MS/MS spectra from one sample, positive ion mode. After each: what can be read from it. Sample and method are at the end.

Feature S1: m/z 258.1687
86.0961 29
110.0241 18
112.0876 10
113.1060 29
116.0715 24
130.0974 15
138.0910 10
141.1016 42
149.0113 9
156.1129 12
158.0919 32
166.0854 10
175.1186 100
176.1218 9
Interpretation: Best ion formula, uncertain: C13H24NO4+. The call may need more than this one scan. Confidence 0.63. Observed at 2.2 min.
Assigned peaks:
- m/z 86.0961 C5H12N+ (C8H12O4 lost)
- m/z 110.0241 C5H4NO2+ (C8H20O2 lost)
- m/z 116.0715 C5H10NO2+ (C8H14O2 lost)
- m/z 138.0910 C8H12NO+ (C5H12O3 lost)
Structure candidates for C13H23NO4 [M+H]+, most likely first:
- 0.22 4-oxo-4-(2,2,6,6-tetramethylpiperidin-4-yl)oxybutanoic acid, CC1(C)CC(OC(=O)CCC(=O)O)CC(C)(C)N1
- 0.78 something else

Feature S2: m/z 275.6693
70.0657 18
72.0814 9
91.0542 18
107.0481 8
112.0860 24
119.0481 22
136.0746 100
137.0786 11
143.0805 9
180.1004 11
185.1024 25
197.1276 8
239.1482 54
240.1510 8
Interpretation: Small ions: 72.0814 C4H10N+, 70.0657 C4H8N+. Commonly read as 70.0657 (proline immonium), though other structures fit. Observed at 2.8 min.

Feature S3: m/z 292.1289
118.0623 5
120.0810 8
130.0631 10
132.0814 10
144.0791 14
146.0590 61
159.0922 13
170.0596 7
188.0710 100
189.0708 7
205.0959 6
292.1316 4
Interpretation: [M+H]+ of C14H17N3O4; a weak lead is NC(CO)C(=O)NC(Cc1c[nH]c2ccccc12)C(=O)O or something close to it. Class: Carboxylic acids and derivatives. Confidence 0.68. Observed at 1.6 min.
Assigned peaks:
- m/z 120.0810 C8H10N+ (C6H8N2O4 lost)
- m/z 132.0814 C9H10N+ (C5H8N2O4 lost)
- m/z 146.0590 C9H8NO+ (C5H10N2O3 lost)
- m/z 159.0922 C10H11N2+ (C4H7NO4 lost)
- m/z 170.0596 C11H8NO+ (C3H10N2O3 lost)
- m/z 188.0710 C11H10NO2+ (C3H8N2O2 lost)
- m/z 205.0959 C11H13N2O2+ (C3H5NO2 lost)
- m/z 292.1316 C14H18N3O4+ (precursor)
Structure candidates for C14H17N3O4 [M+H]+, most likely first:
- 0.68 NC(CO)C(=O)NC(Cc1c[nH]c2ccccc12)C(=O)O
- 0.32 something else

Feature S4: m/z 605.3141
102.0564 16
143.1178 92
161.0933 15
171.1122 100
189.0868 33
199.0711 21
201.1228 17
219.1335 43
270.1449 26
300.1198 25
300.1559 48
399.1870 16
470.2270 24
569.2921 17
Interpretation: C25H45N6O11+; most likely C25H44N6O11 as [M+H]+. No structure assigned. Confidence 0.84. Observed at 1.6 min.
Assigned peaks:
- m/z 143.1178 C7H15N2O+
- m/z 161.0933 C9H11N3+•
- m/z 171.1122 C8H15N2O2+
- m/z 201.1228 C9H17N2O3+
- m/z 270.1449 C12H20N3O4+
- m/z 300.1559 C13H22N3O5+
- m/z 569.2921 C25H41N6O9+ (2 H2O lost)

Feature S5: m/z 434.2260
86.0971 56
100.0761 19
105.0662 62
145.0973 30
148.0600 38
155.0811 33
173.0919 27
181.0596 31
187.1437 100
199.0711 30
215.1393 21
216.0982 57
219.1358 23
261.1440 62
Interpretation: C17H32N5O8+; most likely C17H31N5O8 as [M+H]+. No structure assigned. Class: Polypeptides. Confidence 0.88. Observed at 0.9 min.
Assigned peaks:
- m/z 86.0971 C5H12N+
- m/z 100.0761 C5H10NO+
- m/z 105.0662 C3H9N2O2+
- m/z 145.0973 C6H13N2O2+
- m/z 148.0600 C5H10NO4+
- m/z 155.0811 C7H11N2O2+
- m/z 173.0919 C7H13N2O3+
- m/z 181.0596 C8H9N2O3+
- m/z 187.1437 C9H19N2O2+
- m/z 199.0711 C8H11N2O4+
- m/z 215.1393 C10H19N2O3+
- m/z 216.0982 C8H14N3O4+
- m/z 219.1358 C12H17N3O+•
- m/z 261.1440 C11H21N2O5+ (C6H11N3O3 lost)

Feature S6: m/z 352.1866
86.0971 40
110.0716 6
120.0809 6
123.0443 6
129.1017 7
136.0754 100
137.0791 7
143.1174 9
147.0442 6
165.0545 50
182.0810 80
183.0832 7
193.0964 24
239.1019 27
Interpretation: [M+H]+ of C17H25N3O5; a weak lead is Leu-Gly-Tyr, CC(C)CC(N)C(=O)NCC(=O)NC(Cc1ccc(O)cc1)C(=O)O or something close to it. Class: Polypeptides. Confidence 0.51. Observed at 2.5 min.
Assigned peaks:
- m/z 86.0971 C5H12N+
- m/z 110.0716 C5H8N3+
- m/z 120.0809 C8H10N+
- m/z 123.0443 C7H7O2+
- m/z 129.1017 C6H13N2O+
- m/z 136.0754 C8H10NO+
- m/z 143.1174 C7H15N2O+
- m/z 147.0442 C9H7O2+
- m/z 165.0545 C9H9O3+ (C8H17N3O2 lost)
- m/z 182.0810 C9H12NO3+ (C8H14N2O2 lost)
- m/z 193.0964 C10H13N2O2+ (C7H13NO3 lost)
- m/z 239.1019 C11H15N2O4+ (C6H11NO lost)
Structure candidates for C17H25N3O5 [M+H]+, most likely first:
- 0.51 Leu-Gly-Tyr, CC(C)CC(N)C(=O)NCC(=O)NC(Cc1ccc(O)cc1)C(=O)O
- 0.07 Ile-Gly-Tyr, CCC(C)C(N)C(=O)NCC(=O)NC(Cc1ccc(O)cc1)C(=O)O
- 0.04 Gly-Leu-Tyr, CC(C)CC(NC(=O)CN)C(=O)NC(Cc1ccc(O)cc1)C(=O)O
- 0.38 something else

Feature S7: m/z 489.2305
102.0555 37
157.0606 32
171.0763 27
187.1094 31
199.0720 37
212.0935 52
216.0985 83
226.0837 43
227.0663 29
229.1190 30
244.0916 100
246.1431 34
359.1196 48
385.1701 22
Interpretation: [M+H]+ of C19H32N6O9; a weak lead is CCC(C)C(NC(=O)C(CC(N)=O)NC(=O)C(CCC(=O)O)NC(=O)C(N)CC(N)=O)C(=O)O or something close to it. Confidence 0.52. Observed at 1.0 min.
Assigned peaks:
- m/z 102.0555 C4H8NO2+
- m/z 157.0606 C6H9N2O3+
- m/z 171.0763 C7H11N2O3+
- m/z 187.1094 C11H13N3+•
- m/z 212.0935 C11H10N5+
- m/z 216.0985 C8H14N3O4+
- m/z 244.0916 C9H14N3O5+
- m/z 359.1196 C13H19N4O8+ (C6H14N2O lost)
- m/z 385.1701 C16H25N4O7+ (C3H8N2O2 lost)
Structure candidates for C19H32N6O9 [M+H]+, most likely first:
- 0.25 CCC(C)C(NC(=O)C(CC(N)=O)NC(=O)C(CCC(=O)O)NC(=O)C(N)CC(N)=O)C(=O)O
- 0.08 CC(C)CC(NC(=O)C(CC(N)=O)NC(=O)C(CCC(=O)O)NC(=O)C(N)CC(N)=O)C(=O)O (in silico)
- 0.67 something else

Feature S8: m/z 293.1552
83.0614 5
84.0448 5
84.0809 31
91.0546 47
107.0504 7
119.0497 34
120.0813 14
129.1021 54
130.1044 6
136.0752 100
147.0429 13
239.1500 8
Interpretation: Small ions: 120.0813 C8H10N+, 91.0546 C7H7+, 84.0809 C5H10N+, 84.0448 C4H6NO+, 83.0614 C4H7N2+. Commonly read as 91.0546 (benzyl or tropylium), 84.0809 (lysine or pipecolate immonium), though other structures fit. Observed at 1.7 min.

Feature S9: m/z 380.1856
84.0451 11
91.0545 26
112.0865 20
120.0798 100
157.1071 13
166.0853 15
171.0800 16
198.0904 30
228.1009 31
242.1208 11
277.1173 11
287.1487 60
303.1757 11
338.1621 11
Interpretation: Ranked ion formulas (unconfirmed): C15H30N3O6S+ (88% of fragment height). Small ions: 91.0545 C7H7+, 84.0451 C4H6NO+. Commonly read as 91.0545 (benzyl or tropylium), though other structures fit. Observed at 2.7 min.

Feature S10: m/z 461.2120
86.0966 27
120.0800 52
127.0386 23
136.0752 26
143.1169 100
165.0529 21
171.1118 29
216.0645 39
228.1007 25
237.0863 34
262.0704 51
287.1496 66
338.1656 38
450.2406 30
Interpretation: Small ions: 86.0966 C5H12N+. Commonly read as 86.0966 (leucine or isoleucine immonium), though other structures fit. Observed at 2.7 min.

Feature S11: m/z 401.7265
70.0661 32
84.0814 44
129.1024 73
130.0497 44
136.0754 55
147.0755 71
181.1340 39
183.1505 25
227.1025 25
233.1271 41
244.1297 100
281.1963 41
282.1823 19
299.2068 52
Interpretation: Small ions: 147.0755 C5H11N2O3+, 130.0497 C5H8NO3+, 84.0814 C5H10N+, 70.0661 C4H8N+. Commonly read as 84.0814 (lysine or pipecolate immonium), 70.0661 (proline immonium), though other structures fit. Observed at 2.5 min.

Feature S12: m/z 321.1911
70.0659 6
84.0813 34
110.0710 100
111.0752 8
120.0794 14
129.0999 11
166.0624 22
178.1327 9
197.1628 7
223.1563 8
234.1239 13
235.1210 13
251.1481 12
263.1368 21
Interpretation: Ranked ion formulas (unconfirmed): C16H25N4O3+ (85% of fragment height). Small ions: 84.0813 C5H10N+, 70.0659 C4H8N+. Commonly read as 84.0813 (lysine or pipecolate immonium), though other structures fit. Observed at 2.6 min.

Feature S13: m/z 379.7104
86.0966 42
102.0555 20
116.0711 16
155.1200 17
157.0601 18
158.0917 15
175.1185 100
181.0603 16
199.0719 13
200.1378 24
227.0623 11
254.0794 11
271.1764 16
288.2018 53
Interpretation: Small ions: 157.0601 C6H9N2O3+, 116.0711 C5H10NO2+, 102.0555 C4H8NO2+, 86.0966 C5H12N+. Commonly read as 86.0966 (leucine or isoleucine immonium), though other structures fit. Observed at 2.6 min.

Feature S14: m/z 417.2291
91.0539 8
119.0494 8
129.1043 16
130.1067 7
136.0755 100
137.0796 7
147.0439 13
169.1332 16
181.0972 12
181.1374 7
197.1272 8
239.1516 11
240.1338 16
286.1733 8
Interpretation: Small ions: 91.0539 C7H7+. Observed at 0.9 min.

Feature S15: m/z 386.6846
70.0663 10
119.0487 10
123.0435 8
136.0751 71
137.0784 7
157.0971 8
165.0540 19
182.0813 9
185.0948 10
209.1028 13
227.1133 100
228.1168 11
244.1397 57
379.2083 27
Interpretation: Not annotated. Observed at 2.5 min.

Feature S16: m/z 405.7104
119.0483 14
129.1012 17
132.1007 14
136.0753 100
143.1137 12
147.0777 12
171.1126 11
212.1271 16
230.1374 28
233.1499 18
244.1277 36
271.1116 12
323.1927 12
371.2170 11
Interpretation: Not annotated. Observed at 2.6 min.

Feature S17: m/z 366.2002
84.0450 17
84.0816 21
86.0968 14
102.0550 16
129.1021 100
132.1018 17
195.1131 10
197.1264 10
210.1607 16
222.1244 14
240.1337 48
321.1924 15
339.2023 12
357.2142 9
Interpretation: Small ions: 102.0550 C4H8NO2+, 86.0968 C5H12N+, 84.0816 C5H10N+, 84.0450 C4H6NO+. Commonly read as 84.0816 (lysine or pipecolate immonium), 84.0450 (glutamate or glutamine fragment), though other structures fit. Observed at 2.3 min.

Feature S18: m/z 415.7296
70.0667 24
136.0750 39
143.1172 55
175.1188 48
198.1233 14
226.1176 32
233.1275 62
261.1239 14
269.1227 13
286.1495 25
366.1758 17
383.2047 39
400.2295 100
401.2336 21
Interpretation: Not annotated. Observed at 2.5 min.

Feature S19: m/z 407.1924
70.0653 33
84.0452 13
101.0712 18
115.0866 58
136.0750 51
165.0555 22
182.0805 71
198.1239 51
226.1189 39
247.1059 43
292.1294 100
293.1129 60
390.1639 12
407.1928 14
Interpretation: [M+H]+ of C19H26N4O6; probably Pro-Gln-Tyr, NC(=O)CCC(NC(=O)C1CCCN1)C(=O)NC(Cc1ccc(O)cc1)C(=O)O or a near isomer. Class: Polypeptides. Confidence 0.79. Observed at 0.8 min.
Assigned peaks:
- m/z 70.0653 C4H8N+
- m/z 84.0452 C4H6NO+
- m/z 101.0712 C4H9N2O+
- m/z 115.0866 C5H11N2O+
- m/z 136.0750 C8H10NO+
- m/z 165.0555 C9H9O3+
- m/z 182.0805 C9H12NO3+
- m/z 198.1239 C9H16N3O2+
- m/z 226.1189 C10H16N3O3+ (C9H11NO3 lost)
- m/z 247.1059 C13H15N2O3+ (C6H12N2O3 lost)
- m/z 292.1294 C14H18N3O4+ (C5H9NO2 lost)
- m/z 293.1129 C14H17N2O5+ (C5H10N2O lost)
- m/z 390.1639 C19H24N3O6+ (NH3 lost)
- m/z 407.1928 C19H27N4O6+ (precursor)
Structure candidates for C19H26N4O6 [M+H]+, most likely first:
- 0.79 Pro-Gln-Tyr, NC(=O)CCC(NC(=O)C1CCCN1)C(=O)NC(Cc1ccc(O)cc1)C(=O)O
- 0.21 something else

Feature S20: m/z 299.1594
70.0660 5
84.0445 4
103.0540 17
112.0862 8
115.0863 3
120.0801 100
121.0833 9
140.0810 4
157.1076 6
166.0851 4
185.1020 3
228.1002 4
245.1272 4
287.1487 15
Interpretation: Small ions: 120.0801 C8H10N+, 103.0540 C8H7+, 70.0660 C4H8N+. Commonly read as 120.0801 (phenylalanine immonium), though other structures fit. Observed at 2.7 min.

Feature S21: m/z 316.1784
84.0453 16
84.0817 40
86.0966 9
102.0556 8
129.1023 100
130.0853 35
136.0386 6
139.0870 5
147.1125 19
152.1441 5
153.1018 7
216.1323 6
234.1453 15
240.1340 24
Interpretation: Small ions: 152.1441 C10H18N+, 139.0870 C7H11N2O+, 102.0556 C4H8NO2+, 86.0966 C5H12N+, 84.0817 C5H10N+, 84.0453 C4H6NO+. Commonly read as 84.0817 (lysine or pipecolate immonium), 84.0453 (glutamate or glutamine fragment), though other structures fit. Observed at 0.7 min.

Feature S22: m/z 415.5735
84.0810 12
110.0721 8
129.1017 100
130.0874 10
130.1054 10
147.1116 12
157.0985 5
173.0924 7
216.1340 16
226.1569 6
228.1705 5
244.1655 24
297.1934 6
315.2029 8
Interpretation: Small ions: 147.1116 C6H15N2O2+, 84.0810 C5H10N+. Observed at 2.4 min.

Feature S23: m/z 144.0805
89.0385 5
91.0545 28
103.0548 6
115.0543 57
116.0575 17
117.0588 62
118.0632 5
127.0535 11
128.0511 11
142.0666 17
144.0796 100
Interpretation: Ion formula C10H10N+; adduct and structure open. Observed at 1.3 min.

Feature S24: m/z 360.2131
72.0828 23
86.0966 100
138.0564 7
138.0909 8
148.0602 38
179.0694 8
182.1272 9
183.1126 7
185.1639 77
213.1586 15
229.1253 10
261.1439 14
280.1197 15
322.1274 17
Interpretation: [M+H]+ of C16H29N3O6; a weak lead is Ile-Val-Glu, CCC(C)C(N)C(=O)NC(C(=O)NC(CCC(=O)O)C(=O)O)C(C)C or something close to it. Class: Polypeptides. Confidence 0.51. Observed at 0.8 min.
Assigned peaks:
- m/z 86.0966 C5H12N+
- m/z 138.0909 C8H12NO+
- m/z 148.0602 C5H10NO4+
- m/z 179.0694 C10H11O3+ (C6H19N3O3 lost)
- m/z 182.1272 C9H16N3O+ (C7H14O5 lost)
- m/z 183.1126 C9H15N2O2+ (C7H15NO4 lost)
- m/z 185.1639 C10H21N2O+ (C6H9NO5 lost)
- m/z 213.1586 C11H21N2O2+ (C5H9NO4 lost)
- m/z 261.1439 C11H21N2O5+ (C5H9NO lost)
Structure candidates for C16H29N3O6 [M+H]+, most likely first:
- 0.18 Leu-Val-Glu, CC(C)CC(N)C(=O)NC(C(=O)NC(CCC(=O)O)C(=O)O)C(C)C
- 0.09 Ile-Val-Glu, CCC(C)C(N)C(=O)NC(C(=O)NC(CCC(=O)O)C(=O)O)C(C)C
- 0.04 Val-Leu-Glu, CC(C)CC(NC(=O)C(N)C(C)C)C(=O)NC(CCC(=O)O)C(=O)O
- 0.69 something else

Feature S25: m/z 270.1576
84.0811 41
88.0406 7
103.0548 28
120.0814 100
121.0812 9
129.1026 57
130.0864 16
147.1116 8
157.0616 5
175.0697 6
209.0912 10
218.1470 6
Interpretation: Ranked ion formulas (unconfirmed): C11H20N5O3+ (85% of fragment height). Small ions: 147.1116 C6H15N2O2+, 129.1026 C6H13N2O+, 120.0814 C8H10N+, 103.0548 C8H7+, 84.0811 C5H10N+. Commonly read as 120.0814 (phenylalanine immonium), 84.0811 (lysine or pipecolate immonium), though other structures fit. Observed at 2.0 min.

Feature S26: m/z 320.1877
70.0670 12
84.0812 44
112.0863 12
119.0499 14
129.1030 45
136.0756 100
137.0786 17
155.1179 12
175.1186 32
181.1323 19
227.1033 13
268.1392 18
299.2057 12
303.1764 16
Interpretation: Small ions: 129.1030 C6H13N2O+, 84.0812 C5H10N+. Commonly read as 84.0812 (lysine or pipecolate immonium), though other structures fit. Observed at 2.1 min.

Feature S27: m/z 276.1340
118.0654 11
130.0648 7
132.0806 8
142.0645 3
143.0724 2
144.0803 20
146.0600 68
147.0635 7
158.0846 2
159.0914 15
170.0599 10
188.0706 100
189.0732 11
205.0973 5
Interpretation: [M+H]+ of C14H17N3O3; probably Alanyl-tryptophan, CC(N)C(=O)NC(Cc1c[nH]c2ccccc12)C(=O)O or a near isomer. Class: Carboxylic acids and derivatives. Confidence 0.71. Observed at 1.8 min.
Assigned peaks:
- m/z 118.0654 C8H8N+ (C6H10N2O3 lost)
- m/z 130.0648 C9H8N+ (C5H10N2O3 lost)
- m/z 132.0806 C9H10N+ (C5H8N2O3 lost)
- m/z 144.0803 C10H10N+ (C4H8N2O3 lost)
- m/z 146.0600 C9H8NO+ (C5H10N2O2 lost)
- m/z 159.0914 C10H11N2+ (C4H7NO3 lost)
- m/z 170.0599 C11H8NO+ (C3H10N2O2 lost)
- m/z 188.0706 C11H10NO2+ (C3H8N2O lost)
- m/z 205.0973 C11H13N2O2+ (C3H5NO lost)
Structure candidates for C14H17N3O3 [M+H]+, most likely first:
- 0.71 Alanyl-tryptophan, CC(N)C(=O)NC(Cc1c[nH]c2ccccc12)C(=O)O
- 0.29 something else

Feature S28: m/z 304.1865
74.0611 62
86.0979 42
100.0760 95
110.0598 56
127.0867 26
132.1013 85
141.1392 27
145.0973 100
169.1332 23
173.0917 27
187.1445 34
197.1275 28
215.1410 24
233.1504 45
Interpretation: C13H26N3O5+; most likely C13H25N3O5 as [M+H]+. No structure assigned. This scan alone may not settle the call. Confidence 0.89. Observed at 1.2 min.
Assigned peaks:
- m/z 74.0611 C3H8NO+
- m/z 100.0760 C5H10NO+
- m/z 110.0598 C6H8NO+ (C7H18N2O4 lost)
- m/z 127.0867 C6H11N2O+ (C7H15NO4 lost)
- m/z 132.1013 C6H14NO2+ (C7H12N2O3 lost)
- m/z 141.1392 C8H17N2+ (C5H9NO5 lost)
- m/z 145.0973 C6H13N2O2+ (C7H13NO3 lost)
- m/z 169.1332 C9H17N2O+ (C4H9NO4 lost)
- m/z 173.0917 C7H13N2O3+ (C6H13NO2 lost)
- m/z 187.1445 C9H19N2O2+ (C4H7NO3 lost)
- m/z 197.1275 C10H17N2O2+ (C3H9NO3 lost)
- m/z 215.1410 C13H17N3+•
- m/z 233.1504 C10H21N2O4+ (C3H5NO lost)
Structure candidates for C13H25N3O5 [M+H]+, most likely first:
- 0.14 Ala-Thr-Leu, CC(C)CC(NC(=O)C(NC(=O)C(C)N)C(C)O)C(=O)O
- 0.05 Ala-Thr-Ile, CCC(C)C(NC(=O)C(NC(=O)C(C)N)C(C)O)C(=O)O
- 0.81 something else

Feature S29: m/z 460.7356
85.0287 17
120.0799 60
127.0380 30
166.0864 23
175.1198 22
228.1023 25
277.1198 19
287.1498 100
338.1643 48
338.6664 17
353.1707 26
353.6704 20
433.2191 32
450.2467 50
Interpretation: Small ions: 85.0287 C4H5O2+. Observed at 2.7 min.

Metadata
Species: Mus musculus
Mass spectrometer: impact
Study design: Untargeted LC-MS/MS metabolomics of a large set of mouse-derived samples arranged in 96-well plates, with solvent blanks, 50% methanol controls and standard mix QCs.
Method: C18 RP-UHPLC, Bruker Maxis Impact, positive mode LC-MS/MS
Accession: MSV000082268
